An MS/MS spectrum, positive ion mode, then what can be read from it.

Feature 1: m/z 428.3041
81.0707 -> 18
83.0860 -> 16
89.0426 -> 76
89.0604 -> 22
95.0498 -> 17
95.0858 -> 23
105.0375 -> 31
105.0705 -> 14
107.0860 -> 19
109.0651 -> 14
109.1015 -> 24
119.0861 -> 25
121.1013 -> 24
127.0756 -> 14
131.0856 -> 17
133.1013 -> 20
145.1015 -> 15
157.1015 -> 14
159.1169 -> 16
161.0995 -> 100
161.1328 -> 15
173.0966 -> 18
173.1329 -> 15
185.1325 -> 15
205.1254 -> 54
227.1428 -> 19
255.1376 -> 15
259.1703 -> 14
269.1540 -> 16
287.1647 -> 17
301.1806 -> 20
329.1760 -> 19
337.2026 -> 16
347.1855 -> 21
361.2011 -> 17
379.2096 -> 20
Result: Fragments with one fitting formula: 173.1329 C13H17+, 161.1328 C12H17+, 157.1015 C12H13+, 145.1015 C11H13+, 133.1013 C10H13+, 131.0856 C10H11+, 127.0756 C7H11O2+, 121.1013 C9H13+, 119.0861 C9H11+, 109.1015 C8H13+, 109.0651 C7H9O+, 107.0860 C8H11+, 105.0705 C8H9+, 95.0858 C7H11+, 95.0498 C6H7O+, 89.0604 C4H9O2+, 83.0860 C6H11+. Often a marker: 89.0604 (polyethylene glycol unit); isomers are possible. RT 616 s.

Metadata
Source given for the study: environmental samples
MS platform: Q Exactive
Preparation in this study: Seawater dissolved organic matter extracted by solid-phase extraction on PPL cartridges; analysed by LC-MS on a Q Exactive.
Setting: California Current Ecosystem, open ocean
Material: seawater dissolved organic matter
Extract: solid-phase extraction, PPL cartridge
Dataset: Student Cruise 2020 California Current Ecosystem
